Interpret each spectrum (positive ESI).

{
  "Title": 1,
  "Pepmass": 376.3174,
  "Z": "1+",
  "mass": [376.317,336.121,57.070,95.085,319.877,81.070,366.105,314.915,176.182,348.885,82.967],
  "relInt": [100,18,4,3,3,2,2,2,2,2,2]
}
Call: Fragments with one fitting formula: 95.085 C7H11+, 81.070 C6H9+, 57.070 C4H9+. No confident formula. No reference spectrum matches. Retention time: 516 s.

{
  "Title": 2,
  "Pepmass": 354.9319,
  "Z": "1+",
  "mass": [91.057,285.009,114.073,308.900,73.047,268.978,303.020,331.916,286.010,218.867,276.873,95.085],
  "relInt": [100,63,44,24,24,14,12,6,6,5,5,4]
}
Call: Likely inorganic or metal-containing ion. Estimated probability 0.80. Retention time: 506 s.

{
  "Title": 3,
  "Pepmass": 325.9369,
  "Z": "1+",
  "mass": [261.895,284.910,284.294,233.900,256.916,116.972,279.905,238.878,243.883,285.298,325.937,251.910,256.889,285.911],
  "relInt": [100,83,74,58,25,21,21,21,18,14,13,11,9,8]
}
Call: Likely inorganic or metal-containing ion. Estimated probability 0.80. Retention time: 519 s.

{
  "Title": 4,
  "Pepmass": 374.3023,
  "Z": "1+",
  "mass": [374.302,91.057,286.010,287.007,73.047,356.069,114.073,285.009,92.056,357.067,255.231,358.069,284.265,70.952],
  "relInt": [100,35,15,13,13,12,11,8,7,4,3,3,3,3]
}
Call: Ion formula C22H41NNaO2+; adduct and structure open. This ion alone may not settle the call. Retention time: 505 s.

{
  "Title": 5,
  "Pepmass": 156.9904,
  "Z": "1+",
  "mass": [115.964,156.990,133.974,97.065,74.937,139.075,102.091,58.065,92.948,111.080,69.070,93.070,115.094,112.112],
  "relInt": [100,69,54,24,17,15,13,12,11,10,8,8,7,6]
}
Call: Likely inorganic or metal-containing ion. This scan alone may not settle the call. Estimated probability 0.78. Retention time: 523 s.

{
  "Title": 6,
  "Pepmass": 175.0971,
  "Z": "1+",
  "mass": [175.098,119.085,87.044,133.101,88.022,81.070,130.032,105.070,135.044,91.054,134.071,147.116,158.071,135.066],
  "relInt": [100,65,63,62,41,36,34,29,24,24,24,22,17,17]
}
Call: Best ion formula, uncertain: C8H15O4+. This spectrum alone may not be enough to confirm it. Retention time: 516 s.

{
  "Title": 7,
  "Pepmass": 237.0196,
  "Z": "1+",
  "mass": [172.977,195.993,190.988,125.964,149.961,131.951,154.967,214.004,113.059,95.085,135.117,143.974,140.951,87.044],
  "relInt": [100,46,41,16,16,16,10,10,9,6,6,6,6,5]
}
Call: Likely inorganic or metal-containing ion. Estimated probability 0.80. Retention time: 510 s.

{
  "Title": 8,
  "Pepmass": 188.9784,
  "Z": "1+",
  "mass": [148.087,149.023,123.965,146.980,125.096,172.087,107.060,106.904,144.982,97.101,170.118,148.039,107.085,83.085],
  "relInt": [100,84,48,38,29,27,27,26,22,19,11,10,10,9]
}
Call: Likely inorganic or metal-containing ion. This scan alone may not settle the call. Estimated probability 0.78. Retention time: 524 s.

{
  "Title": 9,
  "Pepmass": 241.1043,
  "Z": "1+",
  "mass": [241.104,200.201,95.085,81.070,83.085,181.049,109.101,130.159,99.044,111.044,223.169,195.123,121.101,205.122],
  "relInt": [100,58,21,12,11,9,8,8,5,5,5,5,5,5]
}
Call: Best ion formula, uncertain: C10H18NaO5+. Retention time: 503 s.

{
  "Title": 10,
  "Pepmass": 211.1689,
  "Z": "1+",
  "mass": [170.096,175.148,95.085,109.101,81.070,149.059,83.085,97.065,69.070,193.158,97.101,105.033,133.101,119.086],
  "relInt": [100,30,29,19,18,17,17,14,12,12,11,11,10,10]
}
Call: Ion C13H23O2+, likely [M+H]+ of C13H22O2; structure open. Estimated probability 0.84. Retention time: 499 s.
Fragment ions: 69.070 = C5H9+; 81.070 = C6H9+; 83.085 = C6H11+; 95.085 = C7H11+; 97.065 = C6H9O+; 97.101 = C7H13+; 109.101 = C8H13+; 133.101 = C10H13+ (C3H10O2 lost); 175.148 = C13H19+ (2 H2O lost); 193.158 = C13H21O+ (H2O lost)

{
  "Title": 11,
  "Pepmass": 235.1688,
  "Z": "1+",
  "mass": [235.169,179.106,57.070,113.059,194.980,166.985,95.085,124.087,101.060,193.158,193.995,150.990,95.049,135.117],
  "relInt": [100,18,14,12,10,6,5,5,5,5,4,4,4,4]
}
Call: Mass differences fit C2H2O to 193.158, C4H8 to 179.106. Fragments with one fitting formula: 135.117 C10H15+, 113.059 C6H9O2+, 101.060 C5H9O2+, 95.085 C7H11+, 95.049 C6H7O+, 57.070 C4H9+. Candidate ion formulas, none certain: C15H23O2+ 0.13. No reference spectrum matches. Retention time: 515 s.

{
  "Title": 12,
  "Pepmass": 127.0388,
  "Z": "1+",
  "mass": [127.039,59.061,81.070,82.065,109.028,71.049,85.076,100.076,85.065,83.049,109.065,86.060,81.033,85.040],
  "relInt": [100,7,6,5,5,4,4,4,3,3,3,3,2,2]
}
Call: Mass differences fit H2O to 109.028, CO2 to 83.049, CH2O2 to 81.033. Fragments with one fitting formula: 109.028 C6H5O2+, 85.040 C3H5N2O+, 83.049 C5H7O+, 81.033 C5H5O+, 71.049 C4H7O+. No confident formula. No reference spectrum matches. Retention time: 519 s.

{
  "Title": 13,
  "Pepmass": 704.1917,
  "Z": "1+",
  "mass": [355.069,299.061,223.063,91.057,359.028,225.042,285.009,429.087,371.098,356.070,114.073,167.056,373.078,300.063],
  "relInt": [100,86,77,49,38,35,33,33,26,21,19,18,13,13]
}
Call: Likely siloxane background ion. Estimated probability 0.95. Retention time: 520 s.

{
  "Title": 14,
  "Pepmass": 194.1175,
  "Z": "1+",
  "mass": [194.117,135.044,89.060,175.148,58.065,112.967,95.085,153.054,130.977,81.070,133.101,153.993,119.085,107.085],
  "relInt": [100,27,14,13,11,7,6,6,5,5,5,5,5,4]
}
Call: Ion C11H16NO2+, likely [M+H]+ of C11H15NO2; structure open. Estimated probability 0.90. Retention time: 509 s.
Fragment ions: 58.065 = C3H8N+; 81.070 = C6H9+; 95.085 = C7H11+ (C4H5NO2 lost); 107.085 = C8H11+ (C3H5NO2 lost); 119.085 = C9H11+ (C2H5NO2 lost); 133.101 = C10H13+ (CH3NO2 lost); 135.044 = C8H7O2+ (C3H9N lost); 194.117 = C11H16NO2+ precursor
Structure candidates for C11H15NO2 [M+H]+, most likely first: 3,4-Methylenedioxy-N-methylamphetamine (MDMA), CNC(C)Cc1ccc2c(c1)OCO2: 7%; 1-isocyanato-3-methyl-2-oxatricyclo[3.3.1.13,7]decane, CC12CC3CC(C1)CC(N=C=O)(C3)O2: 6%; 1,3-Benzodioxolylbutanamine, CCC(N)Cc1ccc2c(c1)OCO2: 5%; not listed: 82%

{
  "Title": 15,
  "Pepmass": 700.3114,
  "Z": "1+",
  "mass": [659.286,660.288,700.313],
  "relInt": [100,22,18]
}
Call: Candidate ion formulas, none certain: C41H47FNO6S+ 0.88. Top candidate: [M+H]+ of C41H46FNO6S. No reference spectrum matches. Retention time: 498 s.

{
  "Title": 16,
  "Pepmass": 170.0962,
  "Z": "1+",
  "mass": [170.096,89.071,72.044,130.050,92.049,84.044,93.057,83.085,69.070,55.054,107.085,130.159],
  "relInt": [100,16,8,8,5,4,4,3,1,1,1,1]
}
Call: Ion formula C12H12N+; adduct and structure open. Retention time: 508 s.

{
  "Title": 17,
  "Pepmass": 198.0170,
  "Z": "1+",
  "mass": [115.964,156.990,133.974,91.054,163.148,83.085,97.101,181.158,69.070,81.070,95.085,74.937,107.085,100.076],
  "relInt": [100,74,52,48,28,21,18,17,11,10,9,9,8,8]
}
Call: No confident formula. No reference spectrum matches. Retention time: 508 s.

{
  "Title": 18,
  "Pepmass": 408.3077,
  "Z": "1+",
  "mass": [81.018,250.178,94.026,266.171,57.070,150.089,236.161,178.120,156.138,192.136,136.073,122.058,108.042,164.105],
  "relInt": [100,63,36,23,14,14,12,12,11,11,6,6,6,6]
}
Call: Ion C22H43NNaO4+, likely [M+Na]+ of C22H43NO4; structure open. This scan alone may not settle the call. Estimated probability 0.75. Retention time: 499 s.
Fragment ions: 57.070 = C4H9+; 81.018 = CH5O4+; 94.026 = C3H5NNaO+; 108.042 = C4H7NNaO+; 122.058 = C5H9NNaO+; 136.073 = C6H11NNaO+; 150.089 = C7H13NNaO+; 156.138 = C9H18NO+; 164.105 = C8H15NNaO+; 178.120 = C9H17NNaO+; 192.136 = C10H19NNaO+; 236.161 = C12H23NNaO2+; 250.178 = C13H25NNaO2+; 266.171 = C13H25NNaO3+

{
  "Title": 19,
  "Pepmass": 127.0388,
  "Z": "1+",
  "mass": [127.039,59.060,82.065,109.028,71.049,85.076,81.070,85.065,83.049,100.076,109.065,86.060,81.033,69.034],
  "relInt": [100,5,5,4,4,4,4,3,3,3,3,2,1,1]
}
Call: Mass differences fit H2O to 109.028, CO2 to 83.049, CH2O2 to 81.033. Fragments with one fitting formula: 109.028 C6H5O2+, 83.049 C5H7O+, 81.033 C5H5O+, 71.049 C4H7O+, 69.034 C4H5O+. No confident formula. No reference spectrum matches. Retention time: 498 s.

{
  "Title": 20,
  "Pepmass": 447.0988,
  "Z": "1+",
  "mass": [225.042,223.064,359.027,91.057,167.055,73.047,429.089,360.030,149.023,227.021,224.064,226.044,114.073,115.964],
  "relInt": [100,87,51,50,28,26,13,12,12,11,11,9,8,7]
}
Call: Likely siloxane background ion. Estimated probability 0.95. Retention time: 519 s.

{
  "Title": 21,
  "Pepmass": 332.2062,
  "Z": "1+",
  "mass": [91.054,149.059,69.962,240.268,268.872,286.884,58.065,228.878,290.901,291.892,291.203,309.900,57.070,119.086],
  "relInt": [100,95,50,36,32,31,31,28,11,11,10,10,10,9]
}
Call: Best ion formula, uncertain: C16H30NO6+. This spectrum alone may not be enough to confirm it. Estimated probability 0.57. Retention time: 522 s.
Fragment ions: 57.070 = C4H9+; 58.065 = C3H8N+; 91.054 = C7H7+; 119.086 = C9H11+; 149.059 = C9H9O2+

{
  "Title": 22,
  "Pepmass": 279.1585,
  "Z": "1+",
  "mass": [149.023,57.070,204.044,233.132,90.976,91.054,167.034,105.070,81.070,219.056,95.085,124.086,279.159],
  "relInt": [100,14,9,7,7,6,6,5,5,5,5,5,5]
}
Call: Ion C16H23O4+, likely [M+H]+ of C16H22O4; structure open. Class: Benzene and substituted derivatives. Estimated probability 0.90. Retention time: 516 s.
Fragment ions: 57.070 = C4H9+; 81.070 = C6H9+; 91.054 = C7H7+; 95.085 = C7H11+; 105.070 = C8H9+; 149.023 = C8H5O3+; 167.034 = C8H7O4+; 279.159 = C16H23O4+ precursor
Structure candidates for C16H22O4 [M+H]+, most likely first: Octyl hydrogen phthalate, CCCCCCCCOC(=O)c1ccccc1C(=O)O: 25%; Diisobutyl phthalate, CC(C)COC(=O)c1ccccc1C(=O)OCC(C)C: 8%; MEHP, CCCCC(CC)COC(=O)c1ccccc1C(=O)O: 6%; Dibutyl phthalate, CCCCOC(=O)c1ccccc1C(=O)OCCCC: 6%; not listed: 55%

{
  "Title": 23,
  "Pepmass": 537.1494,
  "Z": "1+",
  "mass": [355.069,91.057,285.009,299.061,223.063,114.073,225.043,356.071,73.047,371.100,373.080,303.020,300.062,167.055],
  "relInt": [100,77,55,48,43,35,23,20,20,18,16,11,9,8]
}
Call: Likely siloxane background ion. Estimated probability 0.95. Retention time: 507 s.

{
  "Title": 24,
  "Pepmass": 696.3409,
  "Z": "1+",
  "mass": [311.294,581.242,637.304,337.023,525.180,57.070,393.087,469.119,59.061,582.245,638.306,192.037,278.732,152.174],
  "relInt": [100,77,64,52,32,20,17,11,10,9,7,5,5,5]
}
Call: Fragments with one fitting formula: 59.061 C2H7N2+, 57.070 C4H9+. No confident formula. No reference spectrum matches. Retention time: 498 s.

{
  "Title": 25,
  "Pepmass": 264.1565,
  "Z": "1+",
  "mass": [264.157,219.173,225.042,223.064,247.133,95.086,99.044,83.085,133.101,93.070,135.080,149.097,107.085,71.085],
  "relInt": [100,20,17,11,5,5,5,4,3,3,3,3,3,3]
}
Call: Likely siloxane background ion. This scan alone may not settle the call. Estimated probability 0.93. Retention time: 515 s.

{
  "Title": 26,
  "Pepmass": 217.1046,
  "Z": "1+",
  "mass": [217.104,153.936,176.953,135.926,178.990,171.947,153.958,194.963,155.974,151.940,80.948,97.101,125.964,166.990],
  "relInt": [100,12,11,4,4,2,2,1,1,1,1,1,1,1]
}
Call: Best ion formula, uncertain: C8H18NaO5+. This scan alone may not settle the call. Retention time: 501 s.

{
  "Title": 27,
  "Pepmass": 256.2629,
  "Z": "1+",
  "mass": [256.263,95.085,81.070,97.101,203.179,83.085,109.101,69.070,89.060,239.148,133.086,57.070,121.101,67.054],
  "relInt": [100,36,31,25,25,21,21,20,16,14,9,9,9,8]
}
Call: Ion C16H34NO+, likely [M+H]+ of C16H33NO; structure open. Estimated probability 0.73. Retention time: 516 s.
Fragment ions: 57.070 = C4H9+; 67.054 = C5H7+; 69.070 = C5H9+; 81.070 = C6H9+; 83.085 = C6H11+; 95.085 = C7H11+; 97.101 = C7H13+; 109.101 = C8H13+; 121.101 = C9H13+; 256.263 = C16H34NO+ precursor
Structure candidates, most likely first: Palmitamide, CCCCCCCCCCCCCCCC(N)=O as [M+H]+: 30%; hexadec-9-en-2-one, CCCCCCC=CCCCCCCC(C)=O as [M+NH4]+: 3%; not listed: 67%

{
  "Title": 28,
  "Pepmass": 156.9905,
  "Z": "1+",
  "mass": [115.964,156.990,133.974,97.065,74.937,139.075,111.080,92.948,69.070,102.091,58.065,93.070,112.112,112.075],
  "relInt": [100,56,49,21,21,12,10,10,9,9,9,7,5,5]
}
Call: No confident formula. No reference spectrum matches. Retention time: 502 s.

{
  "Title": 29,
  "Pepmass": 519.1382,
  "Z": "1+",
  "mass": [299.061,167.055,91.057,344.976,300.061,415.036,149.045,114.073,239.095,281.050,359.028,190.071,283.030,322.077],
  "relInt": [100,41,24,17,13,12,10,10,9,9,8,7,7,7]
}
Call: Likely siloxane background ion. Estimated probability 0.95. Retention time: 507 s.

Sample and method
Mass spectrometer: Q Exactive
Run type: blank
Method: C18 positive ESI Q Exactive Plus
Dataset: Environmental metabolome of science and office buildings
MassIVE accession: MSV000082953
